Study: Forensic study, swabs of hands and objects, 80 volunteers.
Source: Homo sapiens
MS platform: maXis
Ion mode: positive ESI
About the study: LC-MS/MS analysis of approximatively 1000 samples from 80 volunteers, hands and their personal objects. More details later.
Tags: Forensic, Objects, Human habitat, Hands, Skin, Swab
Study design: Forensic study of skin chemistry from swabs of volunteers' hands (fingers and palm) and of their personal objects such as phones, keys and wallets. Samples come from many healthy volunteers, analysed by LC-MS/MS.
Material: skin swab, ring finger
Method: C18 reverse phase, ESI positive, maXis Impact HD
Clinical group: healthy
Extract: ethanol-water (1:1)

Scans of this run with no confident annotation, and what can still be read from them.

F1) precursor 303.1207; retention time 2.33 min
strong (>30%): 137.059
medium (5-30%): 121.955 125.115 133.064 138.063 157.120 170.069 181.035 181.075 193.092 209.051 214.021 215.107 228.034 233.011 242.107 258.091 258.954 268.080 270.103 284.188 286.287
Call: Tentative composition C17H19O5+. This scan alone may not settle the call. Some main peaks are unassigned, so the spectrum may be mixed.

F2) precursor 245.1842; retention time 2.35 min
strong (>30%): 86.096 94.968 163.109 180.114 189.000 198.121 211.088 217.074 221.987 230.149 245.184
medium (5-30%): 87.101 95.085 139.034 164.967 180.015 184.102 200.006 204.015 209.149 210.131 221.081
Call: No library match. No confident formula. By mass alone: 95.085 C7H11+, 86.096 C5H12N+. Often a marker: 86.096 (leucine or isoleucine immonium); isomers are possible.

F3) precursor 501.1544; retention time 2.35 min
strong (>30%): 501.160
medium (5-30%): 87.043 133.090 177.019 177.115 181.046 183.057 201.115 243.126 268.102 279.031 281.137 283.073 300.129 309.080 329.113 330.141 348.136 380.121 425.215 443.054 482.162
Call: Tentative composition C20H30NaO13+. This ion alone may not settle the call.

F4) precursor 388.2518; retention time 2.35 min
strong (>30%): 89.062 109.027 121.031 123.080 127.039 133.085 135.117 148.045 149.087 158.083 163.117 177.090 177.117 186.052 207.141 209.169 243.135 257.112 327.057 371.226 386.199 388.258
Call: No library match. No confident formula. Neutral losses: NH3 to 371.226. By mass alone: 135.117 C10H15+.

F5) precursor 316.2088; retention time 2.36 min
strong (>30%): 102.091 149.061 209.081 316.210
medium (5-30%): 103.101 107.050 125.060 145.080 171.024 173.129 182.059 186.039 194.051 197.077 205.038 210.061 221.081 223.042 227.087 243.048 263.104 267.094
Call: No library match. No confident formula. By mass alone: 107.050 C7H7O+, 102.091 C5H12NO+.

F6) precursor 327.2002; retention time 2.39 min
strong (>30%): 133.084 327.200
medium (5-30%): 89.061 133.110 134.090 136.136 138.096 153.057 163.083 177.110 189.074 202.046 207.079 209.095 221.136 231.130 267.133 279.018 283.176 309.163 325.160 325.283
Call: Tentative composition C14H31O8+. Some main peaks are unassigned, so the spectrum may be mixed.

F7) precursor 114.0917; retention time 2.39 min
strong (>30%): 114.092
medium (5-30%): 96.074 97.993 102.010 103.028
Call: Ion formula C6H12NO+; adduct and structure open. This scan alone may not settle the call.

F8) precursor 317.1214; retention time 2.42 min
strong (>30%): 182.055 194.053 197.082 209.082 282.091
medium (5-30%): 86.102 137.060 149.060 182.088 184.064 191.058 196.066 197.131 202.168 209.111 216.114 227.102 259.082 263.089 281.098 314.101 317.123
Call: Tentative composition C14H21O8+. This scan alone may not settle the call. Some main peaks are unassigned, so the spectrum may be mixed.

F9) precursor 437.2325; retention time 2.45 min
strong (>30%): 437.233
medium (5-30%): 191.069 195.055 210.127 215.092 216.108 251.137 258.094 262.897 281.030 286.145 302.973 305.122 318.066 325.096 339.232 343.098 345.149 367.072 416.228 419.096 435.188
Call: Tentative composition C18H38NaO10+. This ion alone may not settle the call.

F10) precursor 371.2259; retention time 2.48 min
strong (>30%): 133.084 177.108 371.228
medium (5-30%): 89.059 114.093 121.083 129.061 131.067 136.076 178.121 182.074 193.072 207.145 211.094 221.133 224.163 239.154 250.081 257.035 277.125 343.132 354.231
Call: Ion formula C16H35O9+; adduct and structure open. This scan alone may not settle the call. Some main peaks are unassigned, so the spectrum may be mixed.

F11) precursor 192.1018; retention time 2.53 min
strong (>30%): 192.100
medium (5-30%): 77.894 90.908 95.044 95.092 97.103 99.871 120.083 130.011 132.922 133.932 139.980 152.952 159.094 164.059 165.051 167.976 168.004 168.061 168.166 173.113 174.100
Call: Tentative composition C11H14NO2+. This scan alone may not settle the call.

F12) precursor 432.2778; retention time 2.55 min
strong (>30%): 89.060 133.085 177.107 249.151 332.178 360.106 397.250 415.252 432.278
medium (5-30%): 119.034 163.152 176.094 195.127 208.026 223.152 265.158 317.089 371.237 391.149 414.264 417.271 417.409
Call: Tentative composition C18H42NO10+. This scan alone may not settle the call. Some main peaks are unassigned, so the spectrum may be mixed.

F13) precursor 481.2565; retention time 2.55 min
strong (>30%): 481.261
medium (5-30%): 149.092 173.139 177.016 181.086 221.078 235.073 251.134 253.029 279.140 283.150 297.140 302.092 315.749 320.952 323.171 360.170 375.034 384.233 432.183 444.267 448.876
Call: Tentative composition C20H42NaO11+. This ion alone may not settle the call.

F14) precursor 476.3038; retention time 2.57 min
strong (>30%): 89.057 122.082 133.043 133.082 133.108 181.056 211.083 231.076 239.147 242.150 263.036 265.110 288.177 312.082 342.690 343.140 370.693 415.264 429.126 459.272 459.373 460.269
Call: Tentative composition C20H46NO11+. This scan alone may not settle the call. Some main peaks are unassigned, so the spectrum may be mixed.

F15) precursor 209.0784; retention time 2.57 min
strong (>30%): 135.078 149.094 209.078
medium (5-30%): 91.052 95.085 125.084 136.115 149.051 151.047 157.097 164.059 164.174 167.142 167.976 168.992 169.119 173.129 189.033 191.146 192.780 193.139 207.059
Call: Tentative composition C9H14NaO4+. This ion alone may not settle the call. Some main peaks are unassigned, so the spectrum may be mixed.

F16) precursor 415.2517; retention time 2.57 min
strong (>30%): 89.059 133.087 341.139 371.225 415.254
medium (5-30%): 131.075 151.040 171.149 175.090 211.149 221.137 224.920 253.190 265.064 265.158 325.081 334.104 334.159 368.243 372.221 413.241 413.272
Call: [M+H]+ of C18H38O10; best candidate, uncertain: Nonaethylene glycol, OCCOCCOCCOCCOCCOCCOCCOCCOCCO. Some main peaks are unassigned, so the spectrum may be mixed.

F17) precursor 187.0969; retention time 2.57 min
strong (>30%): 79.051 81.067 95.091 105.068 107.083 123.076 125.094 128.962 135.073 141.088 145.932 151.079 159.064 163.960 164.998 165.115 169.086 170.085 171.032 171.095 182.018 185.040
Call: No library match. No confident formula. Neutral losses: H2O to 169.086.

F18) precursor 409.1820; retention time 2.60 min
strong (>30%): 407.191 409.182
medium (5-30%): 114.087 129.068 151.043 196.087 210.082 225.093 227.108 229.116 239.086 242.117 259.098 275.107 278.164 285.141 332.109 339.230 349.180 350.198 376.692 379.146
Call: Ion formula C16H34KO9+; adduct and structure open. This ion alone may not settle the call. Some main peaks are unassigned, so the spectrum may be mixed.

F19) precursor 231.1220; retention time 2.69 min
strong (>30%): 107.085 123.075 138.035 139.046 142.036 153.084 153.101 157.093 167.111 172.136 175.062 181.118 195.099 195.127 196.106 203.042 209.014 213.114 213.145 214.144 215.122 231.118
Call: Tentative composition C11H19O5+. Some main peaks are unassigned, so the spectrum may be mixed.

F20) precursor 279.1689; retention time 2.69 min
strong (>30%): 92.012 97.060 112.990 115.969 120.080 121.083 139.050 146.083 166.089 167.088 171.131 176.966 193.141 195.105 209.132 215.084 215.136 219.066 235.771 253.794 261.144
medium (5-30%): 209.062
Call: Tentative composition C15H23N2O3+. Some main peaks are unassigned, so the spectrum may be mixed.

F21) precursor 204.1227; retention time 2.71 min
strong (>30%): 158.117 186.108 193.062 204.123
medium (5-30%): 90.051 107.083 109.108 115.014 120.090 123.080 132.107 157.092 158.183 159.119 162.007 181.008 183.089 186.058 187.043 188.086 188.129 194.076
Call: Ion formula C9H18NO4+; adduct and structure open. Some main peaks are unassigned, so the spectrum may be mixed.

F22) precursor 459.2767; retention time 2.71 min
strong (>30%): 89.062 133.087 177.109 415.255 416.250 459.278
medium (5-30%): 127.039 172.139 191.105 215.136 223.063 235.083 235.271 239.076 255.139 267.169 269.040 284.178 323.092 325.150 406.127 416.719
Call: Tentative composition C20H43O11+. This scan alone may not settle the call. Some main peaks are unassigned, so the spectrum may be mixed.
